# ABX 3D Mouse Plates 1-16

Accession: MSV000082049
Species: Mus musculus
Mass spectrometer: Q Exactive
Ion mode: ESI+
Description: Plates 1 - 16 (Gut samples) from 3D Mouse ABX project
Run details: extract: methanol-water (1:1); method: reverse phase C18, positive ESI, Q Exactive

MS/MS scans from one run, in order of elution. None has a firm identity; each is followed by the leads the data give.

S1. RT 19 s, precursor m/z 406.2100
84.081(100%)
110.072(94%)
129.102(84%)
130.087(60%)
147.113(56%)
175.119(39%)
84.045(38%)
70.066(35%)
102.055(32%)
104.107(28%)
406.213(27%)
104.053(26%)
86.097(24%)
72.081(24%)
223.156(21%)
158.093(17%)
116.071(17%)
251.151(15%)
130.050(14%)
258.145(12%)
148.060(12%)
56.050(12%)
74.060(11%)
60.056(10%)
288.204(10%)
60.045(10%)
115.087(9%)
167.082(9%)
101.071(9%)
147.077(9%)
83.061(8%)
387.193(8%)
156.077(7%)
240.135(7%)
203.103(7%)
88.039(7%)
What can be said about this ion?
Fragments with one fitting formula: 167.082 C8H11N2O2+, 158.093 C6H12N3O2+, 156.077 C6H10N3O2+, 147.113 C6H15N2O2+, 147.077 C5H11N2O3+, 130.087 C6H12NO2+, 130.050 C5H8NO3+, 129.102 C6H13N2O+, 116.071 C5H10NO2+, 115.087 C5H11N2O+, 110.072 C5H8N3+, 104.107 C5H14NO+, 102.055 C4H8NO2+, 101.071 C4H9N2O+, 88.039 C3H6NO2+, 86.097 C5H12N+, 84.081 C5H10N+, 84.045 C4H6NO+, 83.061 C4H7N2+, 74.060 C3H8NO+, 72.081 C4H10N+, 70.066 C4H8N+, 60.045 C2H6NO+, 56.050 C3H6N+. Commonly read as 110.072 (histidine immonium), 104.107 (choline), 86.097 (leucine or isoleucine immonium), though other structures fit. Formula: undetermined. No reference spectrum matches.

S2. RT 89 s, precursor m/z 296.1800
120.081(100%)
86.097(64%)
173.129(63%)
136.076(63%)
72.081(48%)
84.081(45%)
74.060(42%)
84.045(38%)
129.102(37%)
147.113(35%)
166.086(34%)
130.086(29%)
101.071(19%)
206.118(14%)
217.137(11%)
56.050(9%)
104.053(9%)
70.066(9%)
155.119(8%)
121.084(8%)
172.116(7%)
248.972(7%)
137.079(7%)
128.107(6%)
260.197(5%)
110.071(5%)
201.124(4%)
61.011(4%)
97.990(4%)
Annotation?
Fragments with one fitting formula: 173.129 C8H17N2O2+, 155.119 C8H15N2O+, 147.113 C6H15N2O2+, 136.076 C8H10NO+, 130.086 C6H12NO2+, 129.102 C6H13N2O+, 128.107 C7H14NO+, 120.081 C8H10N+, 110.071 C5H8N3+, 101.071 C4H9N2O+, 86.097 C5H12N+, 84.081 C5H10N+, 84.045 C4H6NO+, 74.060 C3H8NO+, 72.081 C4H10N+, 70.066 C4H8N+, 56.050 C3H6N+. Commonly read as 136.076 (tyrosine immonium), 120.081 (phenylalanine immonium), 86.097 (leucine or isoleucine immonium), though other structures fit. Formula: undetermined. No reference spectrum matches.

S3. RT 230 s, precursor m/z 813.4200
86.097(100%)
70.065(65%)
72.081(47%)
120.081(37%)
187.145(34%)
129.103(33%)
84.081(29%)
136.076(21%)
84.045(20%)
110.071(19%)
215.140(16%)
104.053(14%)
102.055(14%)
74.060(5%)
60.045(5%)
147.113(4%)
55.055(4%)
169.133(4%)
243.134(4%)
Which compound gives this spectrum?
Fragments with one fitting formula: 136.076 C8H10NO+, 129.103 C6H13N2O+, 120.081 C8H10N+, 110.071 C5H8N3+, 102.055 C4H8NO2+, 86.097 C5H12N+, 84.081 C5H10N+, 84.045 C4H6NO+, 72.081 C4H10N+, 70.065 C4H8N+. Commonly read as 136.076 (tyrosine immonium), 120.081 (phenylalanine immonium), 110.071 (histidine immonium), though other structures fit. Formula: undetermined. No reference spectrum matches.

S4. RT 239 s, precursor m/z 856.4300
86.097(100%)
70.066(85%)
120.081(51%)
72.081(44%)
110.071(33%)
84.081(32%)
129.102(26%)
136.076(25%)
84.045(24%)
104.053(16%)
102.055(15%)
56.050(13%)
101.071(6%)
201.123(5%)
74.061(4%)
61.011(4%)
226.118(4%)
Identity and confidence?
Fragments with one fitting formula: 136.076 C8H10NO+, 129.102 C6H13N2O+, 120.081 C8H10N+, 110.071 C5H8N3+, 102.055 C4H8NO2+, 101.071 C4H9N2O+, 86.097 C5H12N+, 84.081 C5H10N+, 84.045 C4H6NO+, 72.081 C4H10N+, 70.066 C4H8N+, 56.050 C3H6N+. Commonly read as 136.076 (tyrosine immonium), 120.081 (phenylalanine immonium), 110.071 (histidine immonium), though other structures fit. Formula: undetermined. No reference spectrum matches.

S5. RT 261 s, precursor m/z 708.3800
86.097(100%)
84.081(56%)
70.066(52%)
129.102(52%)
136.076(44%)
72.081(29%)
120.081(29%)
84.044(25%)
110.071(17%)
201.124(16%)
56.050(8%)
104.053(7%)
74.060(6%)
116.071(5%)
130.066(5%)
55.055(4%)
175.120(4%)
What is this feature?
Fragments with one fitting formula: 136.076 C8H10NO+, 129.102 C6H13N2O+, 120.081 C8H10N+, 110.071 C5H8N3+, 86.097 C5H12N+, 84.081 C5H10N+, 84.044 C4H6NO+, 74.060 C3H8NO+, 72.081 C4H10N+, 70.066 C4H8N+, 56.050 C3H6N+. Commonly read as 136.076 (tyrosine immonium), 120.081 (phenylalanine immonium), 110.071 (histidine immonium), though other structures fit. Formula: undetermined. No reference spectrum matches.

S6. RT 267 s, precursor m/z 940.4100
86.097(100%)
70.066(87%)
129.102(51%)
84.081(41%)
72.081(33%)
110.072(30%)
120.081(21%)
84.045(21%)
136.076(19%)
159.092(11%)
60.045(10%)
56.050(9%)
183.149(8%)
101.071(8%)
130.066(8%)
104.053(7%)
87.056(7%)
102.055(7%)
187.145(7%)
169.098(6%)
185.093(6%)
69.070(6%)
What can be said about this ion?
Fragments with one fitting formula: 169.098 C8H13N2O2+, 159.092 C10H11N2+, 136.076 C8H10NO+, 130.066 C9H8N+, 129.102 C6H13N2O+, 120.081 C8H10N+, 110.072 C5H8N3+, 102.055 C4H8NO2+, 101.071 C4H9N2O+, 87.056 C3H7N2O+, 86.097 C5H12N+, 84.081 C5H10N+, 84.045 C4H6NO+, 72.081 C4H10N+, 70.066 C4H8N+, 69.070 C5H9+, 60.045 C2H6NO+, 56.050 C3H6N+. Commonly read as 136.076 (tyrosine immonium), 120.081 (phenylalanine immonium), 110.072 (histidine immonium), though other structures fit. Formula: undetermined. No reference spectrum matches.

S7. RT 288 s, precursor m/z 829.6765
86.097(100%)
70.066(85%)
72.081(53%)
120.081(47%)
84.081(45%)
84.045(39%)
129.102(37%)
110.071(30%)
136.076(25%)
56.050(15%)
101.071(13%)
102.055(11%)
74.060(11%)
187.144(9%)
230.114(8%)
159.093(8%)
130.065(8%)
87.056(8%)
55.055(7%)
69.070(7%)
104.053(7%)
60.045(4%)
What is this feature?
Fragments with one fitting formula: 136.076 C8H10NO+, 130.065 C9H8N+, 129.102 C6H13N2O+, 120.081 C8H10N+, 110.071 C5H8N3+, 102.055 C4H8NO2+, 101.071 C4H9N2O+, 87.056 C3H7N2O+, 86.097 C5H12N+, 84.081 C5H10N+, 84.045 C4H6NO+, 74.060 C3H8NO+, 72.081 C4H10N+, 70.066 C4H8N+, 69.070 C5H9+, 56.050 C3H6N+, 55.055 C4H7+. Commonly read as 136.076 (tyrosine immonium), 120.081 (phenylalanine immonium), 110.071 (histidine immonium), though other structures fit. Formula: undetermined. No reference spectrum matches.

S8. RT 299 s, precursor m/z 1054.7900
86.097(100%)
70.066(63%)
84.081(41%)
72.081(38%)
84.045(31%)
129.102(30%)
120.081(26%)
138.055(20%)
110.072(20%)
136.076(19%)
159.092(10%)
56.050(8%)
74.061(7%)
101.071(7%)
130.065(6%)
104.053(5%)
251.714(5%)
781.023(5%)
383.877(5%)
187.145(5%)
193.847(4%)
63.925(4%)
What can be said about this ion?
Fragments with one fitting formula: 159.092 C10H11N2+, 138.055 C7H8NO2+, 136.076 C8H10NO+, 130.065 C9H8N+, 129.102 C6H13N2O+, 120.081 C8H10N+, 110.072 C5H8N3+, 101.071 C4H9N2O+, 86.097 C5H12N+, 84.081 C5H10N+, 84.045 C4H6NO+, 74.061 C3H8NO+, 72.081 C4H10N+, 70.066 C4H8N+, 56.050 C3H6N+. Commonly read as 136.076 (tyrosine immonium), 120.081 (phenylalanine immonium), 110.072 (histidine immonium), though other structures fit. Formula: undetermined. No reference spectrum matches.
